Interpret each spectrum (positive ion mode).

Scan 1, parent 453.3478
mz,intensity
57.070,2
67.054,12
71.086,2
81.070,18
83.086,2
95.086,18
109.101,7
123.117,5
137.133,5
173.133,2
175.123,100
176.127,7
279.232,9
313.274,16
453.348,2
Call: Best ion formula, uncertain: C29H45N2O2+. Confidence 0.82. It comes off at 6.3 min.
Fragment ions: m/z 453.348 precursor; m/z 279.232 C18H31O2+; m/z 175.123 C11H15N2+; m/z 137.133 C10H17+; m/z 123.117 C9H15+; m/z 109.101 C8H13+; m/z 95.086 C7H11+; m/z 81.070 C6H9+; m/z 67.054 C5H7+

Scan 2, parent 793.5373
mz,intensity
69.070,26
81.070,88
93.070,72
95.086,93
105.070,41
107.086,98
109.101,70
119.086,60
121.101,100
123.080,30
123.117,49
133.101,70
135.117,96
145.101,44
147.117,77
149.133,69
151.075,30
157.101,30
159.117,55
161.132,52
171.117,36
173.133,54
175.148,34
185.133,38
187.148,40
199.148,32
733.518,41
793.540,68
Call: Neutral losses: C2H4O2 to 733.518. By mass alone: 173.133 C13H17+, 171.117 C13H15+, 161.132 C12H17+, 159.117 C12H15+, 157.101 C12H13+, 149.133 C11H17+, 147.117 C11H15+, 145.101 C11H13+, 135.117 C10H15+, 133.101 C10H13+, 123.117 C9H15+, 123.080 C8H11O+, 119.086 C9H11+, 109.101 C8H13+, 107.086 C8H11+, 105.070 C8H9+, 95.086 C7H11+, 93.070 C7H9+, 81.070 C6H9+, 69.070 C5H9+. It comes off at 6.3 min.

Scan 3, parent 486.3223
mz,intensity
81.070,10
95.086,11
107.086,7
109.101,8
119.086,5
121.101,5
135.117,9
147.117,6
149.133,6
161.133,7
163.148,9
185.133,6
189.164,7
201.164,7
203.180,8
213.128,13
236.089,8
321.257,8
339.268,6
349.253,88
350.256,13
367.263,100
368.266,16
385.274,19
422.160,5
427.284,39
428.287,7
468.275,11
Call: Best ion formula, uncertain: C29H44NO5+. Confidence 0.59. It comes off at 6.3 min.
Fragment ions: m/z 427.284 C27H39O4+; m/z 385.274 C25H37O3+; m/z 367.263 C25H35O2+; m/z 349.253 C25H33O+; m/z 339.268 C24H35O+; m/z 321.257 C24H33+; m/z 213.128 C15H17O+; m/z 203.180 C15H23+; m/z 201.164 C15H21+; m/z 189.164 C14H21+; m/z 185.133 C14H17+; m/z 163.148 C12H19+; m/z 161.133 C12H17+; m/z 149.133 C11H17+; m/z 147.117 C11H15+; m/z 135.117 C10H15+; m/z 119.086 C9H11+; m/z 109.101 C8H13+; m/z 107.086 C8H11+; m/z 95.086 C7H11+; m/z 81.070 C6H9+

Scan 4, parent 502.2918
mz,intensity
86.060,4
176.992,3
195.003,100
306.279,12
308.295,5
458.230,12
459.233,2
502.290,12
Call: Tentatively GP-NAE 18:1, CCCCCCCCC=CCCCCCCCC(=O)NCCOP(=O)(O)OCC(O)CO or a related isomer (C23H46NO7P, [M+Na]+). Likely class: Glycerophospholipids. Confidence 0.51. It comes off at 6.3 min.
Fragment ions: m/z 502.290 precursor; m/z 308.295 C20H38NO+; m/z 306.279 C20H36NO+; m/z 195.003 C3H9NaO6P+
Structure candidates for C23H46NO7P [M+Na]+, most likely first: GP-NAE 18:1, CCCCCCCCC=CCCCCCCCC(=O)NCCOP(=O)(O)OCC(O)CO: 51%; CCCCCCCCC=CCCCCCCCC(=O)C(CN)OP(=O)(O)OCC(O)CO: 6%; other: 43%

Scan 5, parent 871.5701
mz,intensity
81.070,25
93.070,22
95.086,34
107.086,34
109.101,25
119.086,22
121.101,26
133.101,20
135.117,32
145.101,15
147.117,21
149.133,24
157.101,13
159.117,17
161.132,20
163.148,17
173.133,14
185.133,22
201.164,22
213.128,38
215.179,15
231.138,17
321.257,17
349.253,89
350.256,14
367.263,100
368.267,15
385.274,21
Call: By mass alone: 173.133 C13H17+, 163.148 C12H19+, 161.132 C12H17+, 159.117 C12H15+, 157.101 C12H13+, 149.133 C11H17+, 147.117 C11H15+, 145.101 C11H13+, 135.117 C10H15+, 133.101 C10H13+, 119.086 C9H11+, 109.101 C8H13+, 107.086 C8H11+, 95.086 C7H11+, 93.070 C7H9+, 81.070 C6H9+. It comes off at 6.2 min.

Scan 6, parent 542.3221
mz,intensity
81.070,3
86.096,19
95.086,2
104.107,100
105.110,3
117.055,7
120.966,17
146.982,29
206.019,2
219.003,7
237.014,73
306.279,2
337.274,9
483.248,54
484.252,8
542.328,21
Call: Likely formula C26H50NO7P ([M+Na]+, ion C26H50NNaO7P+). Likely class: Glycerophospholipids. Confidence 0.94. It comes off at 6.2 min.
Fragment ions: m/z 542.328 precursor; m/z 483.248 C23H41NaO7P+; m/z 337.274 C21H37O3+; m/z 237.014 C5H11NaO7P+; m/z 219.003 C5H9NaO6P+; m/z 146.982 C2H5NaO4P+; m/z 117.055 C5H9O3+; m/z 104.107 C5H14NO+; m/z 86.096 C5H12N+

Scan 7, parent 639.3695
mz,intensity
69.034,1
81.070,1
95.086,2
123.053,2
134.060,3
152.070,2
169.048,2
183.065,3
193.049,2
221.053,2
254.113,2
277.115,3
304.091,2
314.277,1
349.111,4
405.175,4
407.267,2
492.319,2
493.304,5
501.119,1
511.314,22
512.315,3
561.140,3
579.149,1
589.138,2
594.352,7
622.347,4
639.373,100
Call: By mass alone: 95.086 C7H11+, 81.070 C6H9+, 69.034 C4H5O+. It comes off at 6.2 min.

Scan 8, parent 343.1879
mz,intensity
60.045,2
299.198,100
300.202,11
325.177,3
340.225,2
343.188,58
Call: Likely formula C19H28O4 ([M+Na]+, ion C19H28NaO4+). Confidence 0.78. It comes off at 6.1 min.
Fragment ions: m/z 343.188 precursor; m/z 299.198 C18H28NaO2+

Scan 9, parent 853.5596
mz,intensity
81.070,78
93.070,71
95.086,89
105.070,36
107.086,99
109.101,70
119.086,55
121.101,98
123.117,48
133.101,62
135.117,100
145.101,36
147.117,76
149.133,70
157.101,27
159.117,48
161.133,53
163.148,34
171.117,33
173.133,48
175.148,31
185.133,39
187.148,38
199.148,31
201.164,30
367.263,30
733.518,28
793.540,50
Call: Best ion formula, uncertain: C54H77O8+. Another ion of the same compound would help confirm this. Confidence 0.77. It comes off at 6.2 min.
Fragment ions: m/z 793.540 C52H73O6+; m/z 733.518 C50H69O4+; m/z 367.263 C25H35O2+; m/z 201.164 C15H21+; m/z 199.148 C15H19+; m/z 187.148 C14H19+; m/z 185.133 C14H17+; m/z 175.148 C13H19+; m/z 173.133 C13H17+; m/z 171.117 C13H15+; m/z 163.148 C12H19+; m/z 161.133 C12H17+; m/z 159.117 C12H15+; m/z 157.101 C12H13+; m/z 149.133 C11H17+; m/z 147.117 C11H15+; m/z 145.101 C11H13+; m/z 135.117 C10H15+; m/z 133.101 C10H13+; m/z 123.117 C9H15+; m/z 119.086 C9H11+; m/z 109.101 C8H13+; m/z 107.086 C8H11+; m/z 105.070 C8H9+; m/z 95.086 C7H11+; m/z 93.070 C7H9+; m/z 81.070 C6H9+

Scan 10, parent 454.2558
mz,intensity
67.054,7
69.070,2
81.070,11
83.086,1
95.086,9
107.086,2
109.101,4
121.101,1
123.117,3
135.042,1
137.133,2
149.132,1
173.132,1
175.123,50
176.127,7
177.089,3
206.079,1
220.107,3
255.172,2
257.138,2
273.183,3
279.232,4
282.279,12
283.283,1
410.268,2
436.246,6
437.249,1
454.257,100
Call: Neutral losses: H2O to 436.246. By mass alone: 123.117 C9H15+, 109.101 C8H13+, 95.086 C7H11+, 81.070 C6H9+, 67.054 C5H7+. Tentative formulas, best first: C22H36N3O7+ 0.14. It comes off at 6.2 min.

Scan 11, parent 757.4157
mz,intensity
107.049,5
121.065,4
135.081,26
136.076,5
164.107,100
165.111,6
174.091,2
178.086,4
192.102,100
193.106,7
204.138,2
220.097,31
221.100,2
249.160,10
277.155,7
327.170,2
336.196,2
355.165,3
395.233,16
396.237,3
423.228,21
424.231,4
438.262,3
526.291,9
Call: By mass alone: 164.107 C10H14NO+, 136.076 C8H10NO+, 135.081 C9H11O+, 107.049 C7H7O+. It comes off at 6.1 min.

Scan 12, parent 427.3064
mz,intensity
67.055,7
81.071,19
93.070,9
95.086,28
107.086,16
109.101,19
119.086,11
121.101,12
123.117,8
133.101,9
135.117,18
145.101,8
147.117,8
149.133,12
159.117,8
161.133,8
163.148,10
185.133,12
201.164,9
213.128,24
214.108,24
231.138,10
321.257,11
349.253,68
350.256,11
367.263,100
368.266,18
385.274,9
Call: Best ion formula, uncertain: C24H43O6+. This scan alone may not settle the call. Some main peaks are unassigned, so the spectrum may be mixed. It comes off at 6.2 min.

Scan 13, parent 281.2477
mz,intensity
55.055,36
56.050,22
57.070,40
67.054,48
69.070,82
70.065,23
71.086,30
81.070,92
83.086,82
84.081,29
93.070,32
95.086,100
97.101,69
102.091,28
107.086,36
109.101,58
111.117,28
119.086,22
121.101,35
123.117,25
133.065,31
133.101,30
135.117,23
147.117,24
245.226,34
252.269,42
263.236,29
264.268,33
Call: Neutral losses: H2O to 263.236, 2 H2O to 245.226. By mass alone: 135.117 C10H15+, 123.117 C9H15+, 111.117 C8H15+, 109.101 C8H13+, 107.086 C8H11+, 97.101 C7H13+, 95.086 C7H11+, 93.070 C7H9+, 83.086 C6H11+, 81.070 C6H9+, 71.086 C5H11+, 70.065 C4H8N+, 69.070 C5H9+, 67.054 C5H7+, 57.070 C4H9+, 56.050 C3H6N+, 55.055 C4H7+. Often a marker: 70.065 (proline immonium); isomers are possible. It comes off at 6.2 min.

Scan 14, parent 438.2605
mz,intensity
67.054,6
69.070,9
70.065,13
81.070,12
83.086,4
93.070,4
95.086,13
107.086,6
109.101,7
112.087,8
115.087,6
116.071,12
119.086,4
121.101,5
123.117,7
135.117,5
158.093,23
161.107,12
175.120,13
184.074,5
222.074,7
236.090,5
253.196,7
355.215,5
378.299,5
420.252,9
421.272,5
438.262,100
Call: Likely formula C25H37NO4 ([M+Na]+, ion C25H37NNaO4+). This scan alone may not settle the call. Confidence 0.72. It comes off at 6.2 min.
Fragment ions: m/z 438.262 precursor; m/z 420.252 C25H35NNaO3+; m/z 355.215 C22H29NO3+•; m/z 253.196 C19H25+; m/z 236.090 C10H15NNaO4+; m/z 222.074 C9H13NNaO4+; m/z 184.074 C10H11NNaO+; m/z 135.117 C10H15+; m/z 123.117 C9H15+; m/z 119.086 C9H11+; m/z 116.071 C5H10NO2+; m/z 109.101 C8H13+; m/z 107.086 C8H11+; m/z 95.086 C7H11+; m/z 93.070 C7H9+; m/z 83.086 C6H11+; m/z 81.070 C6H9+; m/z 70.065 C4H8N+; m/z 69.070 C5H9+; m/z 67.054 C5H7+

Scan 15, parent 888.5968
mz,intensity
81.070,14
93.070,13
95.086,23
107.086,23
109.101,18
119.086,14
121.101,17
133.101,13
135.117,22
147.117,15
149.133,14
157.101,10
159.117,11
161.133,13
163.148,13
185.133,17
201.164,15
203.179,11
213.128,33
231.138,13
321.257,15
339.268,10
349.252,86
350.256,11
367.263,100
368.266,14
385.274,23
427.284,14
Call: By mass alone: 163.148 C12H19+, 161.133 C12H17+, 159.117 C12H15+, 157.101 C12H13+, 149.133 C11H17+, 147.117 C11H15+, 135.117 C10H15+, 133.101 C10H13+, 119.086 C9H11+, 109.101 C8H13+, 107.086 C8H11+, 95.086 C7H11+, 93.070 C7H9+, 81.070 C6H9+. It comes off at 6.3 min.

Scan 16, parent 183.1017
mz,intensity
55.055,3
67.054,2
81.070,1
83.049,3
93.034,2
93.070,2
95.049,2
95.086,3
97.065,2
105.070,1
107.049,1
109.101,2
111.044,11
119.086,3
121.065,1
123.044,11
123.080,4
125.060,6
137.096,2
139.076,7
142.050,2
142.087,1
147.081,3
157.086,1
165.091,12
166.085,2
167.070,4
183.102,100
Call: Likely formula C10H14O3 ([M+H]+, ion C10H15O3+). Confidence 0.86. It comes off at 6.1 min.
Fragment ions: m/z 183.102 precursor; m/z 167.070 C9H11O3+; m/z 165.091 C10H13O2+; m/z 157.086 C8H13O3+; m/z 147.081 C10H11O+; m/z 139.076 C8H11O2+; m/z 137.096 C9H13O+; m/z 125.060 C7H9O2+; m/z 123.080 C8H11O+; m/z 123.044 C7H7O2+; m/z 121.065 C8H9O+; m/z 119.086 C9H11+; m/z 111.044 C6H7O2+; m/z 109.101 C8H13+; m/z 107.049 C7H7O+; m/z 105.070 C8H9+; m/z 97.065 C6H9O+; m/z 95.086 C7H11+; m/z 95.049 C6H7O+; m/z 93.070 C7H9+; m/z 93.034 C6H5O+; m/z 83.049 C5H7O+; m/z 81.070 C6H9+; m/z 67.054 C5H7+; m/z 55.055 C4H7+

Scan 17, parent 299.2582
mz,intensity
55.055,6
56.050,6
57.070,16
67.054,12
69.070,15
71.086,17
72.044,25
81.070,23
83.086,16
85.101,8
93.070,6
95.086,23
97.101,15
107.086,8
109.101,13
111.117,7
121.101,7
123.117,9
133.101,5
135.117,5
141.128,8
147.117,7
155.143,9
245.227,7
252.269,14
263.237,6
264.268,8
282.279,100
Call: Likely formula C18H34O3 ([M+H]+, ion C18H35O3+). Confidence 0.74. It comes off at 6.2 min.
Fragment ions: m/z 263.237 C18H31O+; m/z 245.227 C18H29+; m/z 155.143 C10H19O+; m/z 147.117 C11H15+; m/z 141.128 C9H17O+; m/z 135.117 C10H15+; m/z 133.101 C10H13+; m/z 123.117 C9H15+; m/z 111.117 C8H15+; m/z 109.101 C8H13+; m/z 107.086 C8H11+; m/z 97.101 C7H13+; m/z 95.086 C7H11+; m/z 93.070 C7H9+; m/z 85.101 C6H13+; m/z 83.086 C6H11+; m/z 81.070 C6H9+; m/z 71.086 C5H11+; m/z 69.070 C5H9+; m/z 67.054 C5H7+; m/z 57.070 C4H9+; m/z 55.055 C4H7+
Structure candidates for C18H34O3 [M+H]+, most likely first: FA 18:1+1O, CCCCCCCCC1OC1CCCCCCCC(=O)O: 8%; other: 92%

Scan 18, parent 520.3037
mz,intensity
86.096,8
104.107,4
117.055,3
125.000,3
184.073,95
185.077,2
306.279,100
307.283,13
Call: Tentatively CCCCCC=CCC=CCCCCCCCC(=O)NCCOP(=O)(O)OCC(O)COC(C)=O or a related isomer (C25H46NO8P, [M+H]+). Confidence 0.66. It comes off at 6.2 min.
Fragment ions: m/z 306.279 C20H36NO+; m/z 184.073 C5H15NO4P+; m/z 104.107 C5H14NO+; m/z 86.096 C5H12N+
Structure candidates for C25H46NO8P [M+H]+, most likely first: CCCCCC=CCC=CCCCCCCCC(=O)NCCOP(=O)(O)OCC(O)COC(C)=O: 66%; other: 34%

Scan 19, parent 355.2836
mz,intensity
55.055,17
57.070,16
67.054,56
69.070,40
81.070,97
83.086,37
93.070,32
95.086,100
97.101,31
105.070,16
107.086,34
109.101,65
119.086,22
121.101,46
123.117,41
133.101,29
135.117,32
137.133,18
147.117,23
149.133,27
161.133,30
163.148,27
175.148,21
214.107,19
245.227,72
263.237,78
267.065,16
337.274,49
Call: Likely formula C21H38O4 ([M+H]+, ion C21H39O4+). Confidence 0.97. It comes off at 6.2 min.
Fragment ions: m/z 337.274 C21H37O3+; m/z 263.237 C18H31O+; m/z 245.227 C18H29+; m/z 175.148 C13H19+; m/z 163.148 C12H19+; m/z 161.133 C12H17+; m/z 149.133 C11H17+; m/z 147.117 C11H15+; m/z 137.133 C10H17+; m/z 135.117 C10H15+; m/z 133.101 C10H13+; m/z 123.117 C9H15+; m/z 119.086 C9H11+; m/z 109.101 C8H13+; m/z 107.086 C8H11+; m/z 105.070 C8H9+; m/z 97.101 C7H13+; m/z 95.086 C7H11+; m/z 93.070 C7H9+; m/z 83.086 C6H11+; m/z 81.070 C6H9+; m/z 69.070 C5H9+; m/z 67.054 C5H7+; m/z 57.070 C4H9+; m/z 55.055 C4H7+

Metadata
Organism: Alternaria
Mass spectrometer: Q Exactive
Material: fungal culture extract
Method: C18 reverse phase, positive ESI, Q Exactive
Extract: ethyl acetate
Time: 3 weeks
Data set: Chemical and Genetic Fungal Diversity
Accession: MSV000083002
